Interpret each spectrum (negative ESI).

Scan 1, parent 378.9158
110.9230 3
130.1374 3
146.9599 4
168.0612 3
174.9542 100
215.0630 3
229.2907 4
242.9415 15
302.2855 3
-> Reads as inorganic or metal-containing ion. Estimated probability 0.80. RT 12.0 min. CE 25.

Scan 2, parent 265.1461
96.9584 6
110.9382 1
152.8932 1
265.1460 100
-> Best ion formula, uncertain: C12H25O4S-. Estimated probability 0.55. RT 11.9 min. CE 25.
Possible structures for C12H26O4S [M-H]- (probability): Dodecyl sulfate, CCCCCCCCCCCCOS(=O)(=O)O (30%); other (70%)
Assigned peaks: 265.1460 C12H25O4S- precursor; 96.9584 HO4S-

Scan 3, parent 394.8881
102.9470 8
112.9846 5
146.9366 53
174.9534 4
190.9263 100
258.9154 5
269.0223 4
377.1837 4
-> Reads as inorganic or metal-containing ion. Estimated probability 0.80. RT 12.0 min. CE 25.

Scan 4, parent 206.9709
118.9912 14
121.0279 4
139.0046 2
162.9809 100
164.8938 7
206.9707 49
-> Reads as inorganic or metal-containing ion. This scan alone may not settle the call. Estimated probability 0.78. RT 12.0 min. CE 25.

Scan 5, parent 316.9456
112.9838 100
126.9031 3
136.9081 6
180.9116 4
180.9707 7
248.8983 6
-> Reads as inorganic or metal-containing ion. Estimated probability 0.80. The spectrum may be mixed. RT 12.0 min. CE 25.

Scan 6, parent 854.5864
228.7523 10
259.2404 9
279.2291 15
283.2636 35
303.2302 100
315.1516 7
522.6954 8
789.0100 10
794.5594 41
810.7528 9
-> Composition C47H85NO10P-; not identified further. This scan alone may not settle the call. RT 11.9 min. CE 25.

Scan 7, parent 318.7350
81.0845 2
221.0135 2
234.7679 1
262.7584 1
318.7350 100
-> Reads as inorganic or metal-containing ion. This scan alone may not settle the call. Estimated probability 0.78. RT 11.9 min. CE 25.

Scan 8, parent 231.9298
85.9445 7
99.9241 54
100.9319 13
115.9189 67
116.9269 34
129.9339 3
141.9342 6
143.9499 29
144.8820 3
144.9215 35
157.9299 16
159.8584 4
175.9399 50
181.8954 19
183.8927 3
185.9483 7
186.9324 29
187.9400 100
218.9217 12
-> Reads as inorganic or metal-containing ion. Estimated probability 0.80. RT 12.0 min. CE 25.

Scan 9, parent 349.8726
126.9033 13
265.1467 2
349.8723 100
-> Reads as inorganic or metal-containing ion. This scan alone may not settle the call. Estimated probability 0.78. RT 11.9 min. CE 25.

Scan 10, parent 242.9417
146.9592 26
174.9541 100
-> Reads as inorganic or metal-containing ion. This scan alone may not settle the call. Estimated probability 0.78. RT 12.0 min. CE 25.

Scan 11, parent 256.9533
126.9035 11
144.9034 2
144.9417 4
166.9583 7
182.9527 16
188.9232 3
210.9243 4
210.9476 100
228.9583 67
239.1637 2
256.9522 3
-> Reads as inorganic or metal-containing ion. Estimated probability 0.80. RT 12.0 min. CE 25.

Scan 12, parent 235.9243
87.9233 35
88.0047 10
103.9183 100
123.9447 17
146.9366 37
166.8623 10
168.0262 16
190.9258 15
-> Reads as inorganic or metal-containing ion. Estimated probability 0.80. RT 12.0 min. CE 25.

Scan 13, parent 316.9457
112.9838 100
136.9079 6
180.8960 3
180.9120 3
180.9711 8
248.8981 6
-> Reads as inorganic or metal-containing ion. Estimated probability 0.80. RT 12.1 min. CE 25.

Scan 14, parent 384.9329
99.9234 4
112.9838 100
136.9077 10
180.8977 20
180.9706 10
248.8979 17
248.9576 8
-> Reads as inorganic or metal-containing ion. Estimated probability 0.80. RT 12.0 min. CE 25.

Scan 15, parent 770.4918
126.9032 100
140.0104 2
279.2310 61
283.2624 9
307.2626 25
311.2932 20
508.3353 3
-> Best ion formula, uncertain: C41H73NO10P-. Estimated probability 0.56. The spectrum may be mixed. RT 12.0 min. CE 25.
Assigned peaks: 311.2932 C20H39O2-; 307.2626 C20H35O2-; 283.2624 C18H35O2-; 279.2310 C18H31O2-

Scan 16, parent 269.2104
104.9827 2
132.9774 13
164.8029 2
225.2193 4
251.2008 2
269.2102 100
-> Best ion formula, uncertain: C16H29O3-. This scan alone may not settle the call. RT 12.1 min. CE 25.

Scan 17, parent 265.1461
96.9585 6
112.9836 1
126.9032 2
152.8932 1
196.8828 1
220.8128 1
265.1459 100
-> Reads as inorganic or metal-containing ion. Estimated probability 0.80. RT 12.0 min. CE 25.

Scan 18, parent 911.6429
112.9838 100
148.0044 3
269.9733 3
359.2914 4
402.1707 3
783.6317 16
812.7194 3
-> Best ion formula, uncertain: C48H93N2NaO10P-. Another ion of the same compound would help confirm this. Estimated probability 0.62. RT 12.0 min. CE 25.
Assigned peaks: 112.9838 C2H2NaO4-

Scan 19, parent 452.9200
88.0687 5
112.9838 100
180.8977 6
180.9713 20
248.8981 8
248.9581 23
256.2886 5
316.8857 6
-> Reads as inorganic or metal-containing ion. Estimated probability 0.80. RT 12.0 min. CE 25.

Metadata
Acquired on: Thermo Q Exactive Plus Orbitrap
This injection: method: negative mode, reversed phase C18; run type: pooled QC; material: Liver; chromatography: Reversed phase; ACQUITY UPLC CSH C18 (100 x 2.1mm,1.7um)
Dataset: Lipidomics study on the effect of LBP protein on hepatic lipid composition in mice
